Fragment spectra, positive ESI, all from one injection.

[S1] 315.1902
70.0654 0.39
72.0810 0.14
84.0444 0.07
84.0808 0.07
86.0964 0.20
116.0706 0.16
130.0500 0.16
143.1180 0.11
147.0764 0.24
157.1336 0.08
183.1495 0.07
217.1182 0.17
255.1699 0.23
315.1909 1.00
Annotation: Mass differences fit C2H4O2 to 255.1699, C5H8O4 to 183.1495. Small ions: 130.0500 C5H8NO3+, 116.0706 C5H10NO2+, 86.0964 C5H12N+, 84.0808 C5H10N+, 84.0444 C4H6NO+, 72.0810 C4H10N+, 70.0654 C4H8N+. Possible markers: 86.0964 (leucine or isoleucine immonium), 84.0808 (lysine or pipecolate immonium), 84.0444 (glutamate or glutamine fragment). Tentative formulas, best first: C15H27N2O5+ 0.24. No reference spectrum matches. RT 0.5 min.

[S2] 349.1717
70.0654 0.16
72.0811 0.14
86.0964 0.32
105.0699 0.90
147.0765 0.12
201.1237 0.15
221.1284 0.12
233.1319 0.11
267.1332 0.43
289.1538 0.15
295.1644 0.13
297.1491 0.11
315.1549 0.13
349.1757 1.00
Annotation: Small ions: 105.0699 C8H9+, 86.0964 C5H12N+, 72.0811 C4H10N+, 70.0654 C4H8N+. Possible markers: 86.0964 (leucine or isoleucine immonium), 70.0654 (proline immonium). Formula: undetermined. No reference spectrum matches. RT 0.7 min.

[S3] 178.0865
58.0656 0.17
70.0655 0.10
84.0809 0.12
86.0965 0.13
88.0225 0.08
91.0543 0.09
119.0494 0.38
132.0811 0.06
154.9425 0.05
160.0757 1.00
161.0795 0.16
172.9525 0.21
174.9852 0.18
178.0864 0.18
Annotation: Likely 5-Hydroxytryptophol, OCCc1c[nH]c2ccc(O)cc12 (C10H11NO2, [M+H]+). RT 1.5 min.
Peak assignments: 58.0656: C3H8N+; 70.0655: C4H8N+; 91.0543: C7H7+; 119.0494: C8H7O+; 132.0811: C9H10N+; 160.0757: C10H10NO+; 178.0864: C10H12NO2+ precursor
Possible structures for C10H11NO2 [M+H]+ (probability): 0.71 5-Hydroxytryptophol, OCCc1c[nH]c2ccc(O)cc12; 0.29 something else

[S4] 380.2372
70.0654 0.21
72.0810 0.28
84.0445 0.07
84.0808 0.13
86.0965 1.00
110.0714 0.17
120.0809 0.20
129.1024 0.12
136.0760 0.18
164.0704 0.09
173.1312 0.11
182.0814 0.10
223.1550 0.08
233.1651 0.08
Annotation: Small ions: 120.0809 C8H10N+, 86.0965 C5H12N+, 84.0808 C5H10N+, 84.0445 C4H6NO+, 72.0810 C4H10N+, 70.0654 C4H8N+. Possible markers: 120.0809 (phenylalanine immonium), 86.0965 (leucine or isoleucine immonium), 70.0654 (proline immonium). Formula: undetermined. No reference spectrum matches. RT 2.1 min.

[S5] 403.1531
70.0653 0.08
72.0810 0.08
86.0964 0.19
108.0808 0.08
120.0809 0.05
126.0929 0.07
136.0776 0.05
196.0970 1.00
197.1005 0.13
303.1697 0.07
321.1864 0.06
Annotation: Small ions: 120.0809 C8H10N+, 108.0808 C7H10N+, 86.0964 C5H12N+, 72.0810 C4H10N+, 70.0653 C4H8N+. Possible markers: 86.0964 (leucine or isoleucine immonium). Tentative formulas, best first: C17H27N2O7S+ 0.11. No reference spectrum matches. RT 2.5 min.

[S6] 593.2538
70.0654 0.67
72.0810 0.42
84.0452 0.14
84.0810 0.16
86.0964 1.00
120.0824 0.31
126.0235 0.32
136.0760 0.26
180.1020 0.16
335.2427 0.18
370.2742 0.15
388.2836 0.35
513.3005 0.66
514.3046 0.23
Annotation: Small ions: 86.0964 C5H12N+, 84.0810 C5H10N+, 84.0452 C4H6NO+, 72.0810 C4H10N+, 70.0654 C4H8N+. Possible markers: 86.0964 (leucine or isoleucine immonium), 84.0810 (lysine or pipecolate immonium), 70.0654 (proline immonium). Formula: undetermined. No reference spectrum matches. RT 2.8 min.

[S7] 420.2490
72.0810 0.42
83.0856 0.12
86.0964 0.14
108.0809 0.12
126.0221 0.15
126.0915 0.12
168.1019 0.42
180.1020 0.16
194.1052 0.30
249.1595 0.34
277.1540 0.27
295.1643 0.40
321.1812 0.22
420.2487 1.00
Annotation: The ion is C22H34N3O5+. This scan alone may not settle the call. RT 3.0 min.
Peak assignments: 72.0810: C4H10N+; 83.0856: C6H11+; 86.0964: C5H12N+; 108.0809: C7H10N+; 126.0915: C7H12NO+; 168.1019: C9H14NO2+; 180.1020: C10H14NO2+; 194.1052: C10H14N2O2+•; 249.1595: C14H21N2O2+; 277.1540: C15H21N2O3+; 295.1643: C15H23N2O4+; 321.1812: C17H25N2O4+; 420.2487: C22H34N3O5+ precursor

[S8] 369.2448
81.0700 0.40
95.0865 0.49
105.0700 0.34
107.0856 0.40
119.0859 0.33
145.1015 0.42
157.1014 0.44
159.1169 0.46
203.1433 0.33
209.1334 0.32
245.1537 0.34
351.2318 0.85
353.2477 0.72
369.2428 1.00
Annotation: Best ion formula, uncertain: C24H33O3+. This scan alone may not settle the call. RT 3.3 min.
Peak assignments: 81.0700: C6H9+; 95.0865: C7H11+; 105.0700: C8H9+; 107.0856: C8H11+; 119.0859: C9H11+; 145.1015: C11H13+; 157.1014: C12H13+; 159.1169: C12H15+; 203.1433: C14H19O+; 209.1334: C16H17+; 245.1537: C16H21O2+; 351.2318: C24H31O2+; 369.2428: C24H33O3+ precursor

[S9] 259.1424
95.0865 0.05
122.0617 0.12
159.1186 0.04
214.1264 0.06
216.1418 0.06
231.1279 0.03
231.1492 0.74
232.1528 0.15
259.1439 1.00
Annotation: Best ion formula, uncertain: C15H19N2O2+. This scan alone may not settle the call. RT 3.4 min.
Peak assignments: 95.0865: C7H11+; 231.1492: C14H19N2O+; 259.1439: C15H19N2O2+ precursor

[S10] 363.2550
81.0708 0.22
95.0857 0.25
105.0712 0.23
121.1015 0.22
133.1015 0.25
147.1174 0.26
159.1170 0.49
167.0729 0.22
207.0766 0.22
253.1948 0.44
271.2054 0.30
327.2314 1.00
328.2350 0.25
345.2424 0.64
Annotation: Small ions: 159.1170 C12H15+, 147.1174 C11H15+, 133.1015 C10H13+, 121.1015 C9H13+, 95.0857 C7H11+, 81.0708 C6H9+. Formula: undetermined. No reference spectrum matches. RT 4.2 min.

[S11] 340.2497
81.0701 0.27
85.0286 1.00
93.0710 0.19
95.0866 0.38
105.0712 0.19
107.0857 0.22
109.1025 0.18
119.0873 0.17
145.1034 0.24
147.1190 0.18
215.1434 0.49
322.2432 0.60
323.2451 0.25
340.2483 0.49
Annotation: Best ion formula, uncertain: C19H34NO4+. RT 4.2 min.

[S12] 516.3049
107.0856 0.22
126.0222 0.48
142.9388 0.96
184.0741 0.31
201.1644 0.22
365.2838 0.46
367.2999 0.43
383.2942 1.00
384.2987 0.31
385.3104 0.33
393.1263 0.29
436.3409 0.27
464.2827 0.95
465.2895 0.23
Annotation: Mass differences fit HPO3 to 436.3409. Small ions: 107.0856 C8H11+. Formula: undetermined. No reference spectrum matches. RT 4.4 min.

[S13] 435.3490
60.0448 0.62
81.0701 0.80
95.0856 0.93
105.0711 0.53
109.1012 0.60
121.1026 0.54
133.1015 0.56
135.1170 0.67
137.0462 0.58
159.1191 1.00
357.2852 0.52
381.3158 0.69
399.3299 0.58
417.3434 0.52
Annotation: The ion is C27H47O4+. RT 4.7 min.

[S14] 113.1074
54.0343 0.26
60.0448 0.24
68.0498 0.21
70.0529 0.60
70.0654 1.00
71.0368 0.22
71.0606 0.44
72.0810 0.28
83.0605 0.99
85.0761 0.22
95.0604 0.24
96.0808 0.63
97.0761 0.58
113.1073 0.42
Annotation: Likely formula C6H12N2 ([M+H]+, ion C6H13N2+). RT 7.6 min.
Peak assignments: 54.0343: C3H4N+; 68.0498: C4H6N+; 70.0654: C4H8N+; 71.0606: C3H7N2+; 72.0810: C4H10N+; 83.0605: C4H7N2+; 85.0761: C4H9N2+; 96.0808: C6H10N+; 97.0761: C5H9N2+; 113.1073: C6H13N2+ precursor

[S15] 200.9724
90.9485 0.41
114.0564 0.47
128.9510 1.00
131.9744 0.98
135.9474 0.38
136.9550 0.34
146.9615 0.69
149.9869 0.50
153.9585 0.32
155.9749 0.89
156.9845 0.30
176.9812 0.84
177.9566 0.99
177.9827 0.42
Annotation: Formula: undetermined. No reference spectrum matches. RT 8.5 min.

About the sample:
Source: Mus musculus
Instrument: Q-Exactive
Preparation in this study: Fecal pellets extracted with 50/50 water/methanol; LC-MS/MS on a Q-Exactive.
Genotype: LDLR knockout
Medium: high-fat diet
Latitude and longitude as deposited: 32.84 N, 117.26 W
Setting: On counter
Cage: 4
Material: feces
Treatment: room air control
Extract: 50/50 water/methanol
Dose: 8 weeks
Time: collection 17
Data set: Mouse Fecal Metabolites
